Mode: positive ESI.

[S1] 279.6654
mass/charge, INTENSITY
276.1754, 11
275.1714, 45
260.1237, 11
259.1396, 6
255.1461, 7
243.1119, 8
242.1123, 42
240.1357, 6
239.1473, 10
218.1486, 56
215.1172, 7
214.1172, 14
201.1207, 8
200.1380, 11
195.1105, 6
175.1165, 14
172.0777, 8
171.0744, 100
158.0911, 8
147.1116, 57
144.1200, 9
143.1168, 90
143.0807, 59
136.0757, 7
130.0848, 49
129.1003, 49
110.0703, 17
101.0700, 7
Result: Formula: undetermined. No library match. It comes off at 108 s.

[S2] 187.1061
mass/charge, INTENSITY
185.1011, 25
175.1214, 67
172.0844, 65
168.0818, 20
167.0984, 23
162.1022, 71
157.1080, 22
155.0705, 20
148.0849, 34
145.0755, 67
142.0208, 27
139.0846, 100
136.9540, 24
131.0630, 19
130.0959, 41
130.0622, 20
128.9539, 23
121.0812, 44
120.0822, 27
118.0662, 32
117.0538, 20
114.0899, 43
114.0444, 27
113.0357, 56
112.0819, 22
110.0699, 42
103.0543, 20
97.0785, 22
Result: Ion formula probably C8H15N2O3+. May be an in-source fragment. Much of the strong signal is not assigned to this ion. It comes off at 128 s.

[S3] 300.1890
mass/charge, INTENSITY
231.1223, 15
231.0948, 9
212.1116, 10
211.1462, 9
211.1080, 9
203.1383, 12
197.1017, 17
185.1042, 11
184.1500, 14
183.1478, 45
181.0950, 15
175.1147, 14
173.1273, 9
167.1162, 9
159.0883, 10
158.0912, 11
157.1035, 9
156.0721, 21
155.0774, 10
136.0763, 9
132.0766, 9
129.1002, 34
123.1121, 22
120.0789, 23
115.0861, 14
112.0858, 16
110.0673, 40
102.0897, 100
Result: Small ions: 158.0912 C6H12N3O2+, 115.0861 C5H11N2O+, 112.0858 C5H10N3+. Formula: undetermined. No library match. It comes off at 173 s.

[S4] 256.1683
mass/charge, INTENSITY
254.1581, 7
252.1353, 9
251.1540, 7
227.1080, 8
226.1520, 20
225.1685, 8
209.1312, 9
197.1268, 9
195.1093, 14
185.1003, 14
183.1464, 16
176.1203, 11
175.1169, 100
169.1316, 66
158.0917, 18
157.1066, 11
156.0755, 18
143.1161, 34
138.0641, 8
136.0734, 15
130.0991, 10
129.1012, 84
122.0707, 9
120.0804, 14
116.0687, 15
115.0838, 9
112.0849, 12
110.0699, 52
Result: Small ions: 120.0804 C8H10N+. Formula: undetermined. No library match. It comes off at 208 s.

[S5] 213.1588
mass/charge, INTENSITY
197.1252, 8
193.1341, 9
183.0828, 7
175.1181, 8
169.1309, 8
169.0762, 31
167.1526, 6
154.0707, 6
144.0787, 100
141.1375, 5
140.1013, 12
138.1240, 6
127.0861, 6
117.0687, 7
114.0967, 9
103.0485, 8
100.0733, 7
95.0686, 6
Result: Small ions: 141.1375 C8H17N2+. Formula: undetermined. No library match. It comes off at 258 s.

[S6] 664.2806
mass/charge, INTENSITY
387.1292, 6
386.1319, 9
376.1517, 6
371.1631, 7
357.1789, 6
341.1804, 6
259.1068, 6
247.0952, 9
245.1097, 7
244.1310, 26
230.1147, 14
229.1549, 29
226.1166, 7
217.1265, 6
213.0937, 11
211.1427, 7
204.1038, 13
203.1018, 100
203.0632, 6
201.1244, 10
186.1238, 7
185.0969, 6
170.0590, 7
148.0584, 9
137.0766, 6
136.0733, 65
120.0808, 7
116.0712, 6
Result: Small ions: 120.0808 C8H10N+, 116.0712 C5H10NO2+. Formula: undetermined. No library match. It comes off at 431 s.

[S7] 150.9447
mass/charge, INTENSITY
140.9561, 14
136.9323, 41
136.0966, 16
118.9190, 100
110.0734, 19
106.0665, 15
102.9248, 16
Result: Ion formula probably C2H3N2S3+. Much of the strong signal is not assigned to this ion. It comes off at 787 s.

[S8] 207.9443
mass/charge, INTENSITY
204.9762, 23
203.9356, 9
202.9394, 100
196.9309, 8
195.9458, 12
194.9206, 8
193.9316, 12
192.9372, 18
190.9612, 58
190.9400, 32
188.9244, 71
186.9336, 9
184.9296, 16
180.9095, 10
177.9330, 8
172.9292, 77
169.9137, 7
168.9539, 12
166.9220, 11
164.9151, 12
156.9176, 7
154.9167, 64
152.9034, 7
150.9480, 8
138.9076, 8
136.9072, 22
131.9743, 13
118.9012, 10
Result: Likely inorganic or metal-containing ion. It comes off at 793 s.

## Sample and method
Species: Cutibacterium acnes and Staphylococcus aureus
Instrument: maXis
Preparation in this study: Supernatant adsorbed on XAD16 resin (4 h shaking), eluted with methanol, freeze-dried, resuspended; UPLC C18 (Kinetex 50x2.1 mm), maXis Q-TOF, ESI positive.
Study design: Cutibacterium acnes and Staphylococcus aureus were grown alone and together in BHI liquid medium under anaerobic conditions for 3-5 days. Culture supernatants were extracted with XAD16 resin to compare the metabolites of monocultures and cocultures. Medium blanks, solvent blanks and a standard mix were also run.
This injection: strain: KPA171202 and JE2; medium: BHI liquid medium; material: culture supernatant XAD16 extract; method: C18 reversed phase, ESI positive, maXis Q-TOF; setting: anaerobic culture; treatment: coculture
Study: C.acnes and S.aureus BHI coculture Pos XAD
